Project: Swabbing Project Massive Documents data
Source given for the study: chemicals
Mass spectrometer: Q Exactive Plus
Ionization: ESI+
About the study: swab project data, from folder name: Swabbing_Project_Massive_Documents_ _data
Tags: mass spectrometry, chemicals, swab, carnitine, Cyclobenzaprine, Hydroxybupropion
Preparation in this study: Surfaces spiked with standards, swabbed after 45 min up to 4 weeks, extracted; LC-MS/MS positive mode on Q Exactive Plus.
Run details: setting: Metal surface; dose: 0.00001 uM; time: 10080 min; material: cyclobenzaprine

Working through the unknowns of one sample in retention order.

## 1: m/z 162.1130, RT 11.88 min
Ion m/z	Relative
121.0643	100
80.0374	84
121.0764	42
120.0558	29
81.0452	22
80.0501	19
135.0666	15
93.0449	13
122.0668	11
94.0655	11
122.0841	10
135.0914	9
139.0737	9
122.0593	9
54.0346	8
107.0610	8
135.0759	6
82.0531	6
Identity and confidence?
The ion is C7H16NO3+. This scan alone may not settle the call. Much of the strong signal is not assigned to this ion.

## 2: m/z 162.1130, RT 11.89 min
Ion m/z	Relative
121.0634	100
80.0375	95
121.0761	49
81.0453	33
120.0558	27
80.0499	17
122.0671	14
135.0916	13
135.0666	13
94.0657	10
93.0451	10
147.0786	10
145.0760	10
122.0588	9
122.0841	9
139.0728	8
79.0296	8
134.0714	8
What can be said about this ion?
The ion is C7H16NO3+. This scan alone may not settle the call. Much of the strong signal is not assigned to this ion.

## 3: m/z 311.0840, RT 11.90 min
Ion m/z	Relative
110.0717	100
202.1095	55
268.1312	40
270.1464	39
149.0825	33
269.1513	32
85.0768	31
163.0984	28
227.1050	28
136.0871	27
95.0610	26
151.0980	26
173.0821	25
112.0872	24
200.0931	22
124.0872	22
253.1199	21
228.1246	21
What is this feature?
Fragments with one fitting formula: 95.0610 C5H7N2+, 85.0768 C4H9N2+.

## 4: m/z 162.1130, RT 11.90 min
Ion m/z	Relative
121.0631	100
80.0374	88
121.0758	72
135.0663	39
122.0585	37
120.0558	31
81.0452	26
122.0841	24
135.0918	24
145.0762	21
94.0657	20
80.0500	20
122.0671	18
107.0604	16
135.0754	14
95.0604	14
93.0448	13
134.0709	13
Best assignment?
The ion is C7H16NO3+. This scan alone may not settle the call. Much of the strong signal is not assigned to this ion.

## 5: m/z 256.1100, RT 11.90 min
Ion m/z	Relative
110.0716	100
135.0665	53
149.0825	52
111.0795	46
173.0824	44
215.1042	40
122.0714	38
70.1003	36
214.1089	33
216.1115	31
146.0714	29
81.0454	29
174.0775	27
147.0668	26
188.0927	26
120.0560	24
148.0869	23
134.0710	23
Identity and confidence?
Likely magnesium adduct ion: MgC18H16+. (p = 0.51)

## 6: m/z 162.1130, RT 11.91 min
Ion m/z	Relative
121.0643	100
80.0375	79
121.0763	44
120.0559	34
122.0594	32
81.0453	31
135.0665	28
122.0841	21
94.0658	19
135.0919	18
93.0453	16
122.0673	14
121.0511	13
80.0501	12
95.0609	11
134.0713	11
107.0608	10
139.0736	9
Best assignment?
The ion is C7H16NO3+. This scan alone may not settle the call. Much of the strong signal is not assigned to this ion.

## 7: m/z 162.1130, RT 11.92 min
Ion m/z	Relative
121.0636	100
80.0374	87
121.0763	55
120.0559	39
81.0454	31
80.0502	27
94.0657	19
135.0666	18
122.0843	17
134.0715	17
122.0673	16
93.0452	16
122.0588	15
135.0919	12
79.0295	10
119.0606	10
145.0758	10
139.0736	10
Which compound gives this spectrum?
The ion is C7H16NO3+. This scan alone may not settle the call. Much of the strong signal is not assigned to this ion.

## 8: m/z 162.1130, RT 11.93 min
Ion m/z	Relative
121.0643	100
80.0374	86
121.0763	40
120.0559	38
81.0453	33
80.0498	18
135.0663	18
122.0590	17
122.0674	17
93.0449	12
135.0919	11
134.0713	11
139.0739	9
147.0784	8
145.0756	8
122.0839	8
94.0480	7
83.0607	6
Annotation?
The ion is C7H16NO3+. This scan alone may not settle the call. Much of the strong signal is not assigned to this ion.

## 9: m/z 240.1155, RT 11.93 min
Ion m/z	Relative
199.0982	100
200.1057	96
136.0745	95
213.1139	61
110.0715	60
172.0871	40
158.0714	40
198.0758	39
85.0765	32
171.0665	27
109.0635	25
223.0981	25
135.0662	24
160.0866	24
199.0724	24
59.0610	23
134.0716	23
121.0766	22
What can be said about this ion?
Likely calcium adduct ion: CaC10H20N2O2+. (p = 0.65)

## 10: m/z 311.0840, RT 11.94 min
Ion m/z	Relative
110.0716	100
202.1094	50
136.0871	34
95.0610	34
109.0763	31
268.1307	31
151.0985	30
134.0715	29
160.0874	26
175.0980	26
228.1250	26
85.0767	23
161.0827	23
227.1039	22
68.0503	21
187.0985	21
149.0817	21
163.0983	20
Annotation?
Fragments with one fitting formula: 109.0763 C6H9N2+, 95.0610 C5H7N2+, 85.0767 C4H9N2+, 68.0503 C4H6N+.

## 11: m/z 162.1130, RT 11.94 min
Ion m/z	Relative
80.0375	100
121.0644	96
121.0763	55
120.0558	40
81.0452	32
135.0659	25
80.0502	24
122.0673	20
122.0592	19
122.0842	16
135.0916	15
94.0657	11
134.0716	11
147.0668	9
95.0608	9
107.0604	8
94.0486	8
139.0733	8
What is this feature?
The ion is C7H16NO3+. This scan alone may not settle the call. Much of the strong signal is not assigned to this ion.

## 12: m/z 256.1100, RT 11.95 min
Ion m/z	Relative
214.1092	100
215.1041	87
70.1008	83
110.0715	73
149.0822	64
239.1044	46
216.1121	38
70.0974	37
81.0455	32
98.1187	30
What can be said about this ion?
Reads as inorganic or metal-containing ion. This scan alone may not settle the call. (p = 0.78)

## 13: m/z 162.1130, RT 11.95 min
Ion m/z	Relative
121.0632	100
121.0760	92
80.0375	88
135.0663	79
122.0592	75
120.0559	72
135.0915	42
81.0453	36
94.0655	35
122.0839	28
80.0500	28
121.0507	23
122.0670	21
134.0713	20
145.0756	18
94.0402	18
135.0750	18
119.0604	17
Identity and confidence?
The ion is C7H16NO3+. This scan alone may not settle the call. Much of the strong signal is not assigned to this ion.

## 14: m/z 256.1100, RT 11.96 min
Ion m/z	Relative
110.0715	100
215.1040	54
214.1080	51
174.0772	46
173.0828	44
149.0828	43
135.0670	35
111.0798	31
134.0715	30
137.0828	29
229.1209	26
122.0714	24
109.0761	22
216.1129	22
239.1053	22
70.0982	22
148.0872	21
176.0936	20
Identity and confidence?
Reads as inorganic or metal-containing ion. This scan alone may not settle the call. (p = 0.78)

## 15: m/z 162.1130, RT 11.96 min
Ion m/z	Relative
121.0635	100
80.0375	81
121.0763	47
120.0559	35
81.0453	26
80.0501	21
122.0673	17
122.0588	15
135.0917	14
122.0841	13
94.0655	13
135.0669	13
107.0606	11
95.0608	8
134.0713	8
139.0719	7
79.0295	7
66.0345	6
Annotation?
The ion is C7H16NO3+. This scan alone may not settle the call. Much of the strong signal is not assigned to this ion.

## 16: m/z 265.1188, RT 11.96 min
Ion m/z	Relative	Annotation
265.1197	100	C13H17N2O4+ (precursor)
110.0717	42
224.0934	16	C11H14NO4+ loss of C2H3N
225.1012	16	C11H15NO4+•
59.0612	16	C2H7N2+
238.1103	15
85.0767	14	C4H9N2+ loss of C9H8O4
134.0713	14
95.0610	13	C5H7N2+ loss of C8H10O4
149.0823	12
135.0664	12	C5H11O4+ loss of C8H6N2
98.0717	11
112.0871	9
83.0608	9	C4H7N2+ loss of C9H10O4
136.0872	9	C9H12O+•
125.0821	9
137.0823	9
175.0984	8	C11H13NO+•
Best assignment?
Tentative composition C13H17N2O4+. This scan alone may not settle the call. (p = 0.85)

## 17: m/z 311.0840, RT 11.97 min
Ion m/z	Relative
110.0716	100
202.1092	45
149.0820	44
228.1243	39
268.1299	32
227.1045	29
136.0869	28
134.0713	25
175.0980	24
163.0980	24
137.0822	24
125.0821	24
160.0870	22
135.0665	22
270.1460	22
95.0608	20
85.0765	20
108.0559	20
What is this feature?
Fragments with one fitting formula: 95.0608 C5H7N2+, 85.0765 C4H9N2+.

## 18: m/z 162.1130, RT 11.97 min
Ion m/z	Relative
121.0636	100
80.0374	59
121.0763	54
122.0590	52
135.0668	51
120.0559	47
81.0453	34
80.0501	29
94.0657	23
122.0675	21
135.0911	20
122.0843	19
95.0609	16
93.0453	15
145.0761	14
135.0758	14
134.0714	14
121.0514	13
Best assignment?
The ion is C7H16NO3+. This scan alone may not settle the call. Much of the strong signal is not assigned to this ion.

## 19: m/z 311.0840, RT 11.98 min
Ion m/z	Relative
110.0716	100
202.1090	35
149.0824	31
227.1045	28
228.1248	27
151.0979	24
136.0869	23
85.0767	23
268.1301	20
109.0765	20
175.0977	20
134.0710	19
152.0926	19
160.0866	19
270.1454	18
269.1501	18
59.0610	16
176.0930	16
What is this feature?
Fragments with one fitting formula: 160.0866 C9H10N3+, 109.0765 C6H9N2+, 85.0767 C4H9N2+, 59.0610 C2H7N2+.

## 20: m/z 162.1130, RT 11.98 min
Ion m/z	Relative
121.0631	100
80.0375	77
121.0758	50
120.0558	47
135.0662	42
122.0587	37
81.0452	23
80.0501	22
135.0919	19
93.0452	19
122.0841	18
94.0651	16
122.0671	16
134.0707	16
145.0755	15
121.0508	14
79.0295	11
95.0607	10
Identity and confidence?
The ion is C7H16NO3+. This scan alone may not settle the call. Much of the strong signal is not assigned to this ion.

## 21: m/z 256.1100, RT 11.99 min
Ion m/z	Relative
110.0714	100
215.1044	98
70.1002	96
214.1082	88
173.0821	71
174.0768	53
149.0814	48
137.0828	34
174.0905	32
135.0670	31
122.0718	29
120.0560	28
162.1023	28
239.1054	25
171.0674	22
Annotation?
Reads as inorganic or metal-containing ion. This scan alone may not settle the call. (p = 0.78)

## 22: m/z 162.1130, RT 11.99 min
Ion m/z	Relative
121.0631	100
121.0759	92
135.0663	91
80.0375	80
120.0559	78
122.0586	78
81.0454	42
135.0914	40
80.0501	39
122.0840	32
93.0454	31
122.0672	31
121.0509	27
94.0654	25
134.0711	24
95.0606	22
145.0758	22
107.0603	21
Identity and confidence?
The ion is C7H16NO3+. This scan alone may not settle the call.

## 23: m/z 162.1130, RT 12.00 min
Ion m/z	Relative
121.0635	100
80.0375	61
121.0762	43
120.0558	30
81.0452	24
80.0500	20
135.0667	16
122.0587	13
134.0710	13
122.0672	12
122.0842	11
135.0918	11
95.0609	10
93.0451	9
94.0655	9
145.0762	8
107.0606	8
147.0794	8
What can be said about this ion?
The ion is C7H16NO3+. This scan alone may not settle the call. Much of the strong signal is not assigned to this ion.

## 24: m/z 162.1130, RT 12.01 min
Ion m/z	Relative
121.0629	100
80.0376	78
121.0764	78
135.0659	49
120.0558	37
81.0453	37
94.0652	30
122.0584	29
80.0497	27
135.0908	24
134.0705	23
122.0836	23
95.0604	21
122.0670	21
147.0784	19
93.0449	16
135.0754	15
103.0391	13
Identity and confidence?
The ion is C7H16NO3+. This scan alone may not settle the call. Much of the strong signal is not assigned to this ion.

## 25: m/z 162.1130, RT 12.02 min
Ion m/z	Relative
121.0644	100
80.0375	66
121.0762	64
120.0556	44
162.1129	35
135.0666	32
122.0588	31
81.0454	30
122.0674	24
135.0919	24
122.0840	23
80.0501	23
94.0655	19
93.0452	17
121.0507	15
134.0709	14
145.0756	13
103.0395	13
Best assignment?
The ion is C7H16NO3+. This scan alone may not settle the call. Much of the strong signal is not assigned to this ion.
